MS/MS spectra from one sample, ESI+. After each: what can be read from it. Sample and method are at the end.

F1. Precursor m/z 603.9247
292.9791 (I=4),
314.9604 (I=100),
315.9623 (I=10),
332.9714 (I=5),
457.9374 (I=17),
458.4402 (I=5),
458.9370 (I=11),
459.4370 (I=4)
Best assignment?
Likely inorganic or metal-containing ion. RT 638 s.

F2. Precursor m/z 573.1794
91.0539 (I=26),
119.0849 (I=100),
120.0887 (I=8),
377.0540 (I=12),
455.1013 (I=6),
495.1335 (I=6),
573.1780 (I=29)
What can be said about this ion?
Low-mass fragments fit 119.0849 C9H11+, 91.0539 C7H7+. Commonly read as 91.0539 (benzyl or tropylium), though other structures fit. RT 613 s.

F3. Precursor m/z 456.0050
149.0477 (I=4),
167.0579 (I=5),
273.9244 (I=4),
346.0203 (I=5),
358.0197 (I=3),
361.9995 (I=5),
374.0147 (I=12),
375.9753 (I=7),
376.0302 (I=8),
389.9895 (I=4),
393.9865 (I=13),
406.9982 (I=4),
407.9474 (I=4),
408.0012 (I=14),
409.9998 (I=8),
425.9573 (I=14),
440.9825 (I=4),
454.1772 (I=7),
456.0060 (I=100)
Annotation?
Precursor loses CH2O2 to 409.9998, CH4S to 408.0012. Candidate ion formulas, none certain: C17H14NO10S2+, score 0.27. RT 600 s.

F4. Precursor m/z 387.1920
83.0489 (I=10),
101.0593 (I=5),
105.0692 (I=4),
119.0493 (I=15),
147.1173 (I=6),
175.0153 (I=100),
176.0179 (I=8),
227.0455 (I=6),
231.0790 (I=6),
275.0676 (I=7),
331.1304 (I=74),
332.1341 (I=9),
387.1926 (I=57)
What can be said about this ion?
Ion formula probably C19H32O6P+. RT 596 s.
Chance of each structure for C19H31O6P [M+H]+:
- CC(C)(C)c1ccc(OP2(=O)OCC(CO)(CO)CO2)c(C(C)(C)C)c1 (in silico): 18%
- none of these: 82%
Peak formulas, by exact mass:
- 387.1926 precursor
- 331.1304 C15H24O6P+ (loss of C4H8)
- 275.0676 C11H16O6P+
- 231.0790 C10H16O4P+
- 227.0455 C10H12O4P+
- 175.0153 C6H8O4P+
- 147.1173 C11H15+
- 119.0493 C8H7O+
- 105.0692 C8H9+
- 101.0593 C5H9O2+
- 83.0489 C5H7O+

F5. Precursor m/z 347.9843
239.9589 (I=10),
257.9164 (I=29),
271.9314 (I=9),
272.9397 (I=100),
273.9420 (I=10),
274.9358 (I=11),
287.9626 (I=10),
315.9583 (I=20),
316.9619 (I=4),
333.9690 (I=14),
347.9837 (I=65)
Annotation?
Likely inorganic or metal-containing ion. RT 669 s.

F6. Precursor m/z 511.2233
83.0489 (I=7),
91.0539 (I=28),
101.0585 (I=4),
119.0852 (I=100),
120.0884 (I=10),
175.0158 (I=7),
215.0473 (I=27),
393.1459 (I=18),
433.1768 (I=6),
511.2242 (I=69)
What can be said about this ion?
Ion formula probably C29H36O6P+. RT 695 s.
Chance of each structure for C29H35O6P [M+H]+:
- CC(C)(c1ccccc1)c1ccc(OP2(=O)OCC(CO)(CO)CO2)c(C(C)(C)c2ccccc2)c1 (in silico): 10%
- none of these: 90%
Peak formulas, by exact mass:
- 511.2242 precursor
- 433.1768 C23H30O6P+ (loss of C6H6)
- 215.0473 C9H12O4P+
- 175.0158 C6H8O4P+
- 119.0852 C9H11+
- 91.0539 C7H7+
- 83.0489 C5H7O+

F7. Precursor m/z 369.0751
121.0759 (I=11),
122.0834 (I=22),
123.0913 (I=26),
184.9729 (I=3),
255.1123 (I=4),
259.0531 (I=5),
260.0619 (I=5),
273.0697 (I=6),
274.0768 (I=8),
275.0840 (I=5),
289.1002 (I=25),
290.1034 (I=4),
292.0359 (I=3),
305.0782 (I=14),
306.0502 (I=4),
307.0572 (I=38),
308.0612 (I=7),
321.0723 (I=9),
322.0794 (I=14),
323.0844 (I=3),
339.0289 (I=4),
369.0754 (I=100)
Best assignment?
Precursor loses CH4S to 321.0723. Candidate ion formulas, none certain: C15H17N2O7S+, score 0.53. The first would be C15H16N2O7S as [M+H]+. If C15H17N2O7S+: peaks explained: 339.0289 C13H11N2O7S+, 321.0723 C14H13N2O7+, 259.0531 C13H11N2O2S+, 123.0913 C7H11N2+, 121.0759 C7H9N2+. RT 597 s.

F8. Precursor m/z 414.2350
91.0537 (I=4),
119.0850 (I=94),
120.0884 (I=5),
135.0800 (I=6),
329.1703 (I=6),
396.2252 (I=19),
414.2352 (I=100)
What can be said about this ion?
C21H33N3NaO4+; most likely C21H33N3O4 as [M+Na]+. No structure assigned. Another ion of the same compound would help confirm this. RT 646 s.
Peak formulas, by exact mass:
- 414.2352 precursor
- 396.2252 C21H31N3NaO3+ (loss of H2O)
- 135.0800 C9H11O+
- 119.0850 C9H11+
- 91.0537 C7H7+

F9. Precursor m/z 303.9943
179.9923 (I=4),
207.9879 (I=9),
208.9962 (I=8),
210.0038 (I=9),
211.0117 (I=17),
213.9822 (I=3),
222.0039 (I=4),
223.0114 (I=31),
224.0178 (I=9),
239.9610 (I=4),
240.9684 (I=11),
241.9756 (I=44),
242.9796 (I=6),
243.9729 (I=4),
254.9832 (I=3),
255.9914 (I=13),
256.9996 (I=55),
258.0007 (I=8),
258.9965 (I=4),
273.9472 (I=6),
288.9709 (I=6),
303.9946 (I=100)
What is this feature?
Precursor loses CH4S to 255.9914. Candidate ion formulas, none certain: C10H10NO6S2+, score 0.80. The first would be C10H9NO6S2 as [M+H]+. If C10H10NO6S2+: peaks explained: 255.9914 C9H6NO6S+, 243.9729 C8H6NO4S2+, 224.0178 C9H6NO6+. RT 643 s.

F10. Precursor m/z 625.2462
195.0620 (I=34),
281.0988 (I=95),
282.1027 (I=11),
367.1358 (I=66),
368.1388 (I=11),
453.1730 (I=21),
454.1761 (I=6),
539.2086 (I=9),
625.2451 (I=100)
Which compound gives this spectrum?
[M+Na]+ of C28H42O14; best candidate, uncertain: CC1CC(=O)OC(C)CC(=O)OC(C)CC(=O)OC(C)CC(=O)OC(C)CC(=O)OC(C)CC(=O)OC(C)CC(=O)O1. RT 660 s.
Chance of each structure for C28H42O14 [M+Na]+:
- CC1CC(=O)OC(C)CC(=O)OC(C)CC(=O)OC(C)CC(=O)OC(C)CC(=O)OC(C)CC(=O)OC(C)CC(=O)O1: 59%
- CCC1OC(=O)C(CC)OC(=O)C(CC)OC(=O)C(CC)OC(=O)C(CC)OC(=O)C(CC)OC(=O)C(CC)OC1=O: 6%
- none of these: 35%
Peak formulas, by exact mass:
- 625.2451 precursor
- 367.1358 C16H24NaO8+
- 281.0988 C12H18NaO6+
- 195.0620 C8H12NaO4+

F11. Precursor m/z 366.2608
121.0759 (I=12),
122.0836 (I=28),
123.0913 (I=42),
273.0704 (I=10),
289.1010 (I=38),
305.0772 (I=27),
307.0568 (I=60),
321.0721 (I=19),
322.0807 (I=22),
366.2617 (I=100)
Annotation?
Ion formula probably C21H36NO4+. A better scan would help confirm this. Some main peaks are unassigned, so the spectrum may be mixed. RT 598 s.

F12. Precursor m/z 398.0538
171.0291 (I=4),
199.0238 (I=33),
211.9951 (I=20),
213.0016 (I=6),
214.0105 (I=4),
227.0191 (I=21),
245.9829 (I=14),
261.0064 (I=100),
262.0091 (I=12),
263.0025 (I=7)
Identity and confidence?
Candidate ion formulas, none certain: C16H16NO9S+, score 0.73. The first would be C16H15NO9S as [M+H]+. If C16H16NO9S+: main product ions: 261.0064 C9H9O7S+, 227.0191 C9H7O7+, 199.0238 C8H7O6+, 171.0291 C7H7O5+. RT 646 s.

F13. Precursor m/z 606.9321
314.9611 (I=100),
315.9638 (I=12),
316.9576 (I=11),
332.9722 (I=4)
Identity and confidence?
Likely inorganic or metal-containing ion. RT 638 s.

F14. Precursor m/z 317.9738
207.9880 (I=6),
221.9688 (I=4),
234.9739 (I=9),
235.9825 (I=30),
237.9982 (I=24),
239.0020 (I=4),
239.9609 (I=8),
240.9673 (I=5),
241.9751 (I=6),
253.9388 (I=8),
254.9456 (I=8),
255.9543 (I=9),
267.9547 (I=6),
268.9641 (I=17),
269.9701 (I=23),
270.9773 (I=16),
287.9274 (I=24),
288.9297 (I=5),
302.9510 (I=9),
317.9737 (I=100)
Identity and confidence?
Likely inorganic or metal-containing ion. RT 666 s.

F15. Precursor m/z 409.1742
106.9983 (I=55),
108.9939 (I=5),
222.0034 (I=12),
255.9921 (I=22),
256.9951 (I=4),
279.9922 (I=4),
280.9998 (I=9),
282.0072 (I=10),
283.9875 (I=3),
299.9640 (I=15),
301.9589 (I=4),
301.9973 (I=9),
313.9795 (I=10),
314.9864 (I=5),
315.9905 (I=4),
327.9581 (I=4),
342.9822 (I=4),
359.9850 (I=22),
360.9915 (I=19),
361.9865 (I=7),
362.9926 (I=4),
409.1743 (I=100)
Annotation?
Ion formula probably C21H26N2NaO5+. Another ion of the same compound would help confirm this. RT 597 s.

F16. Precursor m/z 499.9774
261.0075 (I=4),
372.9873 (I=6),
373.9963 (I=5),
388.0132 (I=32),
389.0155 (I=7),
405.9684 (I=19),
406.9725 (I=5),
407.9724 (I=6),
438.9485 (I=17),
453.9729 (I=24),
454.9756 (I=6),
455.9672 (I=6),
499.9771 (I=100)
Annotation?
Likely inorganic or metal-containing ion. RT 695 s.

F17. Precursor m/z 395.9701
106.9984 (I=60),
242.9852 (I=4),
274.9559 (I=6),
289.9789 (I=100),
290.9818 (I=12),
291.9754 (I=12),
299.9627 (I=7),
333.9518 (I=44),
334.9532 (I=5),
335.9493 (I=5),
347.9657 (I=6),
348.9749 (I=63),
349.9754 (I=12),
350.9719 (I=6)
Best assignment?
Likely inorganic or metal-containing ion. RT 699 s.

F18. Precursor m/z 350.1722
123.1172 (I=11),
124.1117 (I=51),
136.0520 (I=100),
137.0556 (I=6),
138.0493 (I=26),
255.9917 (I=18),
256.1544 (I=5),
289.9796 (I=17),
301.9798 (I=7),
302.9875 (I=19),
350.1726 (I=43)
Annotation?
Ion formula probably C20H25NNaO3+. Another ion of the same compound would help confirm this. RT 686 s.
Peak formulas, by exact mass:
- 350.1726 precursor
- 136.0520 C8H8O2+•
- 124.1117 C8H14N+
- 123.1172 C9H15+

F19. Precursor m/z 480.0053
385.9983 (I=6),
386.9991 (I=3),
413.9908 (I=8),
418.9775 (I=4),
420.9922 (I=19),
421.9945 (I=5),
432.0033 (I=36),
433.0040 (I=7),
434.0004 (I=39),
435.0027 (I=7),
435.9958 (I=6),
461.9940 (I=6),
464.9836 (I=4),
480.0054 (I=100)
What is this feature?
Likely metal adduct ion. RT 601 s.

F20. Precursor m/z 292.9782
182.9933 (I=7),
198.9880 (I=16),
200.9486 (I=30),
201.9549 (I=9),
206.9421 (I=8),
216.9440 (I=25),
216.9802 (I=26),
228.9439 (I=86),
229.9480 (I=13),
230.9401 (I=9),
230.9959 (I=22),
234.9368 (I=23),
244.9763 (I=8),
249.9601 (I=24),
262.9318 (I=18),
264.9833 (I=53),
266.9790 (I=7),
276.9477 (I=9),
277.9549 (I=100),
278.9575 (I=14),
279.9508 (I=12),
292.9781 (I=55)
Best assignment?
Likely inorganic or metal-containing ion. RT 634 s.

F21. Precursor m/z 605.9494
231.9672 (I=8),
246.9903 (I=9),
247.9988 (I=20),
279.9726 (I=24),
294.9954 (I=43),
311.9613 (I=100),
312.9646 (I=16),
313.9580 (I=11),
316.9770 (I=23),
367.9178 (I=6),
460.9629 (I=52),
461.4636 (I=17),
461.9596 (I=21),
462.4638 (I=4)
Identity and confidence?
Likely inorganic or metal-containing ion. RT 595 s.

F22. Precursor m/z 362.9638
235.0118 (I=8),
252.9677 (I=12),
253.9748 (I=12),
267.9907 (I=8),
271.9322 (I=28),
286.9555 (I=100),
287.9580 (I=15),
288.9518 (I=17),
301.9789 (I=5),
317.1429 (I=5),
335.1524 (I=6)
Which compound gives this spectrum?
Likely inorganic or metal-containing ion. RT 652 s.

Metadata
Organism or sample type: Burkholderia
MS platform: impact
Run details: time: 24 h; strain: Burkholderia cenocepacia J2315; extract: ethyl acetate; medium: LB
Data set: Burkholderia trimethoprim LB
Accession: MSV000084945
